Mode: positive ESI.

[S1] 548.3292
469.3721=17|468.3685=44 [C27H50NO5+ loss of SO3]|416.3241=34|415.3206=100 [C24H47O3S+]|398.3134=33|397.3100=100|380.3037=9|379.2992=31|374.2761=8|373.2731=31 [C24H37O3+]|356.2661=17|355.2629=60 [C24H35O2+]|271.2049=8 [C19H27O+]|269.1897=8 [C19H25O+]|253.1947=7 [C19H25+]|213.1639=7 [C16H21+]|159.1167=10 [C12H15+]|145.1011=10 [C11H13+]|109.1012=20 [C8H13+]|107.0868=7 [C8H11+]|95.0855=7 [C7H11+]|81.0699=11 [C6H9+]
Interpretation: Best ion formula, uncertain: C27H50NO8S+. This scan alone may not settle the call. Estimated probability 0.85. Elutes at 228 s.

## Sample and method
Source: Mus musculus
Mass spectrometer: Q-Exactive
Preparation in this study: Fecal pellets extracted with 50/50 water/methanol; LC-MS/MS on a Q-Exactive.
Run details: genotype: LDLR knockout; treatment: intermittent hypoxia (IHH); time: collection 8; material: feces; setting: In chamber; latitude and longitude as deposited: 32.84 N, 117.26 W; extract: 50/50 water/methanol; dose: 4 weeks; medium: high-fat diet; cage: 10
Project: Mouse Fecal Metabolites
Tags: Mouse, Fecal, Feces
